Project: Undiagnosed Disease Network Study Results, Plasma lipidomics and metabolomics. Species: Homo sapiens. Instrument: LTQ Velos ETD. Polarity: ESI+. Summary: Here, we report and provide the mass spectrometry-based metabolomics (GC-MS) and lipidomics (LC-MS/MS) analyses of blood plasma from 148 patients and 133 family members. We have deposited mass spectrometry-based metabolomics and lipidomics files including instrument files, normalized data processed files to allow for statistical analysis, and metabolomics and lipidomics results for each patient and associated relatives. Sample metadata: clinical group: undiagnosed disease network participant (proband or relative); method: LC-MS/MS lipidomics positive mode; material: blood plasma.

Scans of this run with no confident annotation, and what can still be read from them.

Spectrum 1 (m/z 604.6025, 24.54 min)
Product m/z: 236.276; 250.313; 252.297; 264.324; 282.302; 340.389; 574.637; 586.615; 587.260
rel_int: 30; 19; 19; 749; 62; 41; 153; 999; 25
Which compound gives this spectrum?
Ion formula C40H78NO2+; adduct and structure open. This scan alone may not settle the call. Some main peaks are unassigned, so the spectrum may be mixed.

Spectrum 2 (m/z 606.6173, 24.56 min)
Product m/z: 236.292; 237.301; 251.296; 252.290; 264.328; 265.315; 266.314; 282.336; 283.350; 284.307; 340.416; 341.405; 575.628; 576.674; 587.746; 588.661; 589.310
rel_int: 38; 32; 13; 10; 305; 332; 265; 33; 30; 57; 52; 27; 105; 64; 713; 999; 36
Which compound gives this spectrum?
Ion formula probably C40H80NO2+. This scan alone may not settle the call. Some main peaks are unassigned, so the spectrum may be mixed.

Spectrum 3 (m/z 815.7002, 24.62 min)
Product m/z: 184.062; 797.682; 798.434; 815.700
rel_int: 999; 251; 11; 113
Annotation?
Ion formula C47H96N2O6P+; adduct and structure open. This scan alone may not settle the call.

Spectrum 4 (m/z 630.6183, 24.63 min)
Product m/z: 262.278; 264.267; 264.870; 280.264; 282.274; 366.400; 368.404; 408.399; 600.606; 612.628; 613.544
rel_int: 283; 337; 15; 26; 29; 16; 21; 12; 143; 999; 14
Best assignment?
Ion formula probably C42H80NO2+. This scan alone may not settle the call. Some main peaks are unassigned, so the spectrum may be mixed.

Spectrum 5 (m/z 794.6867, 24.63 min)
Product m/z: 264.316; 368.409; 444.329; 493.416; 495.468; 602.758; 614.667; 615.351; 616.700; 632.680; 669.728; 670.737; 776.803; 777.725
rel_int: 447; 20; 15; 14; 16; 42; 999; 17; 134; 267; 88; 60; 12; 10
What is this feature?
Ion formula C48H92NO7+; adduct and structure open. This scan alone may not settle the call.

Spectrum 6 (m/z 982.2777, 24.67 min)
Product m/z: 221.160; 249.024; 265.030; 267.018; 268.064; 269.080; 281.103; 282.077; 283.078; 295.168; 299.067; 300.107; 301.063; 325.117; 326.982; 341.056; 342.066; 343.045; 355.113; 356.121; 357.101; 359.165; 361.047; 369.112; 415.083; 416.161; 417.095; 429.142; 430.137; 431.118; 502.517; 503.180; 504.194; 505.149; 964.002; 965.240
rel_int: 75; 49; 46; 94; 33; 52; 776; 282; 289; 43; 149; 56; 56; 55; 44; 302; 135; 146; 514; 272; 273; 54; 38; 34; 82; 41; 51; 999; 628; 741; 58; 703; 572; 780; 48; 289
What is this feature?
Ion formula probably C43H52NO25+. This scan alone may not settle the call.
Annotated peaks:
- 505.149 C28H25O9+
- 503.180 C40H23+
- 431.118 C18H23O12+
- 430.137 C33H18O+•
- 429.142 C22H23NO8+•
- 417.095 C24H17O7+
- 359.165 C24H23O3+
- 357.101 C22H15NO4+•
- 356.121 C27H16O+•
- 355.113 C27H15O+
- 343.045 C17H11O8+
- 342.066 C10H16NO12+
- 341.056 C7H17O15+
- 326.982 C8H7O14+
- 300.107 C13H18NO7+
- 295.168 C20H23O2+
- 282.077 C16H12NO4+
- 281.103 C14H17O6+
- 269.080 C16H13O4+
- 249.024 C8H9O9+

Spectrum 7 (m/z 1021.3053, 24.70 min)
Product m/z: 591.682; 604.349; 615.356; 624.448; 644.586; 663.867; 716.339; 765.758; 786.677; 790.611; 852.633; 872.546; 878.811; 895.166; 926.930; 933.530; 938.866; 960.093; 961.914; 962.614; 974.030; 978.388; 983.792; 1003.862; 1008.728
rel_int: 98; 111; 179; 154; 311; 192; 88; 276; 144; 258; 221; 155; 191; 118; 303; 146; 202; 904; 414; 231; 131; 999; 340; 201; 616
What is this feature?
Ion formula probably C47H54N2NaO22+. Another ion of the same compound would help confirm this. Some main peaks are unassigned, so the spectrum may be mixed.

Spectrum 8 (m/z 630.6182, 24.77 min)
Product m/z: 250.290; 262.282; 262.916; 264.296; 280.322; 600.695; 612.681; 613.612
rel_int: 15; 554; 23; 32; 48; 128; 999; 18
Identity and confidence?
Ion formula C42H80NO2+; adduct and structure open. This scan alone may not settle the call. Some main peaks are unassigned, so the spectrum may be mixed.

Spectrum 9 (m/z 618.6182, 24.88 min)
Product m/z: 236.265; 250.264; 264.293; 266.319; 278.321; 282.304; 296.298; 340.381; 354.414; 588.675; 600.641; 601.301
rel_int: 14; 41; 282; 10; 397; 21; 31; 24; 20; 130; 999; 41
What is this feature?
Ion formula probably C41H80NO2+. This scan alone may not settle the call. Some main peaks are unassigned, so the spectrum may be mixed.

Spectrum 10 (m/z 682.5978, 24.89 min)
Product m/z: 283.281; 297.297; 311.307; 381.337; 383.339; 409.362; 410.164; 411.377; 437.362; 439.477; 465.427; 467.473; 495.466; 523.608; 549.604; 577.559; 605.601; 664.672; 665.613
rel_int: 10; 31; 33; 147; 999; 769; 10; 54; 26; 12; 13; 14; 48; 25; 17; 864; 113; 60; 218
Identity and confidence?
Ion formula C41H80NO6+; adduct and structure open. This scan alone may not settle the call.

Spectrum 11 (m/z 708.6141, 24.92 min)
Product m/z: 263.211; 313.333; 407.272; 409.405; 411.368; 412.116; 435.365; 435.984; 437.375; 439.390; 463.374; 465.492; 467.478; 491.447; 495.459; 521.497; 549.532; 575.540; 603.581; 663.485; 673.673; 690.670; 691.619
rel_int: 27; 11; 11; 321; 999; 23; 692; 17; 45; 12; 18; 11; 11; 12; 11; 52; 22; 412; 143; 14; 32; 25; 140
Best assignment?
Ion formula C43H82NO6+; adduct and structure open. This scan alone may not settle the call.

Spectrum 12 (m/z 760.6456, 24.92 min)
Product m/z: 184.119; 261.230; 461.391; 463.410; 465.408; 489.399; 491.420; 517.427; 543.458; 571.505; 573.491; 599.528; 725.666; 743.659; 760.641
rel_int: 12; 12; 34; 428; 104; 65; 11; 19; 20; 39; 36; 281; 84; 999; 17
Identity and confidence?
Ion formula C47H86NO6+; adduct and structure open. This scan alone may not settle the call. Some main peaks are unassigned, so the spectrum may be mixed.

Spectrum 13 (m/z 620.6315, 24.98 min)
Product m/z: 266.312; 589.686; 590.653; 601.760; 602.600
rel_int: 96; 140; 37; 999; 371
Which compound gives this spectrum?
Reads as inorganic or metal-containing ion.

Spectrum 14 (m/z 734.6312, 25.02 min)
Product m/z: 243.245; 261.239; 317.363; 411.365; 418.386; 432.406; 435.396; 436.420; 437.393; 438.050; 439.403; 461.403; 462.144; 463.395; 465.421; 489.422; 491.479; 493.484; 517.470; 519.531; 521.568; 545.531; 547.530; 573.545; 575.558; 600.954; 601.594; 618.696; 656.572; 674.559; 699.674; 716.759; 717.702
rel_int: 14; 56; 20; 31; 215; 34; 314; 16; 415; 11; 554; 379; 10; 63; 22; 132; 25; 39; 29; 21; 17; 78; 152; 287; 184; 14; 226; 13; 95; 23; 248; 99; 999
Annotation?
Ion formula C45H84NO6+; adduct and structure open. This scan alone may not settle the call.

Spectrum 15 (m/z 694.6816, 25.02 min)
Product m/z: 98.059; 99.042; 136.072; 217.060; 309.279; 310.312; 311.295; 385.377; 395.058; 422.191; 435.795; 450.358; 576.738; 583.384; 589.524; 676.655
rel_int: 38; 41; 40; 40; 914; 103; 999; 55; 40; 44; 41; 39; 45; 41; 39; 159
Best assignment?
Tentative formulas, best first: C43H88N3O3+ (57% of fragment height). The first would be C43H87N3O3 as [M+H]+. Assuming C43H88N3O3+: fragment formulas: 385.377 C23H49N2O2+, 311.295 C20H39O2+, 310.312 C20H40NO+, 309.279 C20H37O2+. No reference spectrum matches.

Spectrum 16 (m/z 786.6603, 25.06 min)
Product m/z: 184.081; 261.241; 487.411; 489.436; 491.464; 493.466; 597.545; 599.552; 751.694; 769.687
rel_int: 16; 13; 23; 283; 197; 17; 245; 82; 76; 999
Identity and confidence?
Ion formula probably C49H88NO6+. Some main peaks are unassigned, so the spectrum may be mixed.
